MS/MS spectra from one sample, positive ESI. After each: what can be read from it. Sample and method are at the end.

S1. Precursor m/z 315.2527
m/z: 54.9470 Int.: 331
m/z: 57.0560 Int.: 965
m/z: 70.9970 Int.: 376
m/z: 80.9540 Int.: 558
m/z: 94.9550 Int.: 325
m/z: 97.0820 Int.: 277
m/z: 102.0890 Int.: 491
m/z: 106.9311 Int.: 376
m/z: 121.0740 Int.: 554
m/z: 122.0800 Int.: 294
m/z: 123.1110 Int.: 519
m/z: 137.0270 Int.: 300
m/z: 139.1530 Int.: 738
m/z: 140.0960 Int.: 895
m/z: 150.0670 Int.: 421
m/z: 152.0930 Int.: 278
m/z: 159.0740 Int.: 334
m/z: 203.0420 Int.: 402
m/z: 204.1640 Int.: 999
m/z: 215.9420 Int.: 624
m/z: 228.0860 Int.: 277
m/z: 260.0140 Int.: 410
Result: Best ion formula, uncertain: C18H35O4+. A better scan would help confirm this. Much of the strong signal is not assigned to this ion. Observed at 2511 s.

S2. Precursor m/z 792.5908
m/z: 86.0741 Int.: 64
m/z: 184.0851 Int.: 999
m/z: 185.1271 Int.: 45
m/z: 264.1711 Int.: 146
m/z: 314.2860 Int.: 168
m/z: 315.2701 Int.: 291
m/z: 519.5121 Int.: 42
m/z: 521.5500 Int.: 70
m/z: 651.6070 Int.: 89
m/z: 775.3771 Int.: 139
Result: Best ion formula, uncertain: C46H83NO7P+. Confidence 0.57. Observed at 2511 s.
Annotated peaks: 651.6070 C45H79O2+ | 519.5121 C35H67O2+ | 264.1711 C12H27NO3P+

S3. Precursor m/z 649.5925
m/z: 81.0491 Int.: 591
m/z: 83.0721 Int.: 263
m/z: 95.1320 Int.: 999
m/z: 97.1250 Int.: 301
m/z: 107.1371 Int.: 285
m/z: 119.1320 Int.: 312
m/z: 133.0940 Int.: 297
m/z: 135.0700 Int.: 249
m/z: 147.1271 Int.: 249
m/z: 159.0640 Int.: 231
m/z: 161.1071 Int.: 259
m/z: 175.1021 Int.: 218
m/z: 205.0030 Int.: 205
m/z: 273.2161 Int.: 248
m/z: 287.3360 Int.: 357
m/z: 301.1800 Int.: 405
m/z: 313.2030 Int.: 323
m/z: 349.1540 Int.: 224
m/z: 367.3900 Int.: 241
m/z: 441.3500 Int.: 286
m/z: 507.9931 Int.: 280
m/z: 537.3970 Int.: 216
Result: No formula scored well. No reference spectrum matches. Observed at 2511 s.

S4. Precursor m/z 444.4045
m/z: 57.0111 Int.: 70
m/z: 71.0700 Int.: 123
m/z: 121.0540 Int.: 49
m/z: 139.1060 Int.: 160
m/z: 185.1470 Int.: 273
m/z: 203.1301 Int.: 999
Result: Composition C26H54NO4+; not identified further. A better scan would help confirm this. Observed at 2511 s.

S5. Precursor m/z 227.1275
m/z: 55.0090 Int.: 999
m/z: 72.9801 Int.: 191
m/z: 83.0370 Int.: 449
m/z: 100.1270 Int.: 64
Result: Composition C12H19O4+; not identified further. A better scan would help confirm this. Much of the strong signal is not assigned to this ion. Observed at 2511 s.

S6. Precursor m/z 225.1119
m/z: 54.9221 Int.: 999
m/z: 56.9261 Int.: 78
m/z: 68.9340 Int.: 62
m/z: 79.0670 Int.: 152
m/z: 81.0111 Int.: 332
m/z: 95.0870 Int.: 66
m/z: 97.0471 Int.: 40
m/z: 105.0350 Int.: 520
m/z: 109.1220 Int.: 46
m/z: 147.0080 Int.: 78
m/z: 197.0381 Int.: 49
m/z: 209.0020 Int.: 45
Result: Composition C12H17O4+; not identified further. A better scan would help confirm this. Observed at 2511 s.

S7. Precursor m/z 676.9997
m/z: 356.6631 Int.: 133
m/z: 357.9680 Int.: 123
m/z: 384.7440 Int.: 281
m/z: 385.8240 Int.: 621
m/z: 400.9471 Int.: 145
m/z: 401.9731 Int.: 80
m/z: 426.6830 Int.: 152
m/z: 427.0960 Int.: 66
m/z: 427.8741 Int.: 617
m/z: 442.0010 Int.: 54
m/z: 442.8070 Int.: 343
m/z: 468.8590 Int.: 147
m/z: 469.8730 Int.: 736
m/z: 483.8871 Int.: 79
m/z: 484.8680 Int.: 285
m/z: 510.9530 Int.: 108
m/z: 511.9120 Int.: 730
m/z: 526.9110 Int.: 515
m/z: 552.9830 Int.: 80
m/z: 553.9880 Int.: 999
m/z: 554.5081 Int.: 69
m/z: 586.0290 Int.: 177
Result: Likely inorganic or metal-containing ion. Confidence 0.65. Observed at 2511 s.

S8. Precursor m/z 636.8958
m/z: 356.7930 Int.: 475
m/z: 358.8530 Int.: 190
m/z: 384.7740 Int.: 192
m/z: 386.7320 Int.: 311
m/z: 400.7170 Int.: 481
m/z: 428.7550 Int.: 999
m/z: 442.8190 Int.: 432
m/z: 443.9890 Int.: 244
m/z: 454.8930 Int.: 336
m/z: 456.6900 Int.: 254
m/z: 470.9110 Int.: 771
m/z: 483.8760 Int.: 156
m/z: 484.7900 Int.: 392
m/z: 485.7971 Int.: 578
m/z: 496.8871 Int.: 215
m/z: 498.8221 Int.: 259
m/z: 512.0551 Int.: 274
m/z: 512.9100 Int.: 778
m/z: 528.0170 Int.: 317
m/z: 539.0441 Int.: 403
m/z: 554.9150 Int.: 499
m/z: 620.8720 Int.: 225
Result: Likely inorganic or metal-containing ion. Confidence 0.65. Observed at 2511 s.

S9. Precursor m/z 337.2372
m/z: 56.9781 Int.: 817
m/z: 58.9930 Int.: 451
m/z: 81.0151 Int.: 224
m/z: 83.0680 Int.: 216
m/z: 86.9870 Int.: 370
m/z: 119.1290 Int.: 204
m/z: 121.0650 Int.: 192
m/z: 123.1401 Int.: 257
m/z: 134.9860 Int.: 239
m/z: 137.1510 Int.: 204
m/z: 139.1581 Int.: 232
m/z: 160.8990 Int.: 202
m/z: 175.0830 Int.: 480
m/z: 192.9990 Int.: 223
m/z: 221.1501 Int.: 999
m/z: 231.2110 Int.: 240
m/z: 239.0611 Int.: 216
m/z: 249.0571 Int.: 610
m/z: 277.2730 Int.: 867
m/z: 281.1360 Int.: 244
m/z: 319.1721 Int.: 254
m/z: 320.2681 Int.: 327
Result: Best ion formula, uncertain: C20H33O4+. Much of the strong signal is not assigned to this ion. Observed at 2512 s.

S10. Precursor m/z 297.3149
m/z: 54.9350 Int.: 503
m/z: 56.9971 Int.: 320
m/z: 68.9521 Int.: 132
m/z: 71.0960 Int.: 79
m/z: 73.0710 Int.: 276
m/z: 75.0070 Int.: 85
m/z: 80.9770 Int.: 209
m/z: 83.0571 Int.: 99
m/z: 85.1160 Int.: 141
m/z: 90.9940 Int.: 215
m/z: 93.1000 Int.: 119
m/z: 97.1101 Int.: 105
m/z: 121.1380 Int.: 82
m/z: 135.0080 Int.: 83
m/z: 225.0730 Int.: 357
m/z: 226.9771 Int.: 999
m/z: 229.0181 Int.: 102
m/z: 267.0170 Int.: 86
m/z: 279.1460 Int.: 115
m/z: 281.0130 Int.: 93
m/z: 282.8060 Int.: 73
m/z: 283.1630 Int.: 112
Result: No formula scored well. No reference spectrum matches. Observed at 2512 s.

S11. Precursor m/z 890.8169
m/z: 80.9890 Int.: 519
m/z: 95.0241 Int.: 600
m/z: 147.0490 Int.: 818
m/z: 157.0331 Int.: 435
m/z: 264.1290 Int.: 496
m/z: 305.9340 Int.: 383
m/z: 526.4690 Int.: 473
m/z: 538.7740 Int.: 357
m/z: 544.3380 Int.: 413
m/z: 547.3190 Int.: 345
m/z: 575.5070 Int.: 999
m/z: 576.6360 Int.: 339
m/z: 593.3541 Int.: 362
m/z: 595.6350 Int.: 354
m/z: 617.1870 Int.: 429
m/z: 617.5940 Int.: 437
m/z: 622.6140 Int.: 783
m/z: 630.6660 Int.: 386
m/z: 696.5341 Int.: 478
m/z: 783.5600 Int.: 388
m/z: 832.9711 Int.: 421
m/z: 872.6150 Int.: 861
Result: Best ion formula, uncertain: C56H108NO6+. Much of the strong signal is not assigned to this ion. Observed at 2512 s.

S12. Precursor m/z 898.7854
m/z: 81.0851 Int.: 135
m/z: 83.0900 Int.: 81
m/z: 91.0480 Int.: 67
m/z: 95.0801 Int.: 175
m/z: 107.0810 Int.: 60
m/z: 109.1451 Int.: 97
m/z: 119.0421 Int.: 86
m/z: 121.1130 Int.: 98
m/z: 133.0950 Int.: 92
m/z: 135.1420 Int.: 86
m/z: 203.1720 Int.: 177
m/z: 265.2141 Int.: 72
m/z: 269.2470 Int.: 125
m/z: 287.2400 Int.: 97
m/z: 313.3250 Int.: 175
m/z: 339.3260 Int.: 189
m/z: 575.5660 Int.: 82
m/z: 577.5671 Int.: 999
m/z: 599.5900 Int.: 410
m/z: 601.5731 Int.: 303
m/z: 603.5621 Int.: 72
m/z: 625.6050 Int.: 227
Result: Best ion formula, uncertain: C57H104NO6+. Observed at 2512 s.
Annotated peaks: 601.5731 C37H77O5+ | 577.5671 C42H73+ | 339.3260 C22H43O2+ | 269.2470 C17H33O2+

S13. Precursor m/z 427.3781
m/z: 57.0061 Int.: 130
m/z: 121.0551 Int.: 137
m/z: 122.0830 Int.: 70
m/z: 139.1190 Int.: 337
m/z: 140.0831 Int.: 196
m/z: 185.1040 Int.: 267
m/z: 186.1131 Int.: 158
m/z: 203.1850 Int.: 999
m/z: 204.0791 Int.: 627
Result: Composition C26H51O4+; not identified further. A better scan would help confirm this. Much of the strong signal is not assigned to this ion. Observed at 2512 s.

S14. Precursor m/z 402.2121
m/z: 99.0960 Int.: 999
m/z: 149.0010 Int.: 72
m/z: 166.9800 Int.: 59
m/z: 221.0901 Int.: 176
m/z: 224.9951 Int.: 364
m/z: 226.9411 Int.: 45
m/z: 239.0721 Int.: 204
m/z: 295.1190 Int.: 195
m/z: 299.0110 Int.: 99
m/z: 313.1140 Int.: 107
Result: Likely siloxane background ion. A better scan would help confirm this. Confidence 0.93. Observed at 2512 s.

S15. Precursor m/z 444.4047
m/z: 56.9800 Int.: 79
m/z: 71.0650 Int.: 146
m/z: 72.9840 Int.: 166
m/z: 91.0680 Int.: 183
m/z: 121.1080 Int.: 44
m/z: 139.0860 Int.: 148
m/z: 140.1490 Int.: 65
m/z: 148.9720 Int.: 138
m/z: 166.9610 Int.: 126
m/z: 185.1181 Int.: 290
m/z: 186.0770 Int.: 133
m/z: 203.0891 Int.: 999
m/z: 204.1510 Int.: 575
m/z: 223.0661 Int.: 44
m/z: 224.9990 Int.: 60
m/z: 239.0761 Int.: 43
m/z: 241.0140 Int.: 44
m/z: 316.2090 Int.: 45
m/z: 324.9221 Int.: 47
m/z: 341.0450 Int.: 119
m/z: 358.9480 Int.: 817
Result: Best ion formula, uncertain: C26H54NO4+. Much of the strong signal is not assigned to this ion. Observed at 2512 s.

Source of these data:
Organism: Homo sapiens
MS platform: Orbitrap Eclipse
Study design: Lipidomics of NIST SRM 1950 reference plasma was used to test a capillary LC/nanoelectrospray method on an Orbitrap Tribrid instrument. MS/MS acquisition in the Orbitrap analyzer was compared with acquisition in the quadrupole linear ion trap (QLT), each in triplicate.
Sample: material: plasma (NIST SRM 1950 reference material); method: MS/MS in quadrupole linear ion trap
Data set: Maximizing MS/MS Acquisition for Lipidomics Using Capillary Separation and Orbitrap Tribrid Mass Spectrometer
Keywords: lipidomics, nanoLC, tribrid instrument
Accession: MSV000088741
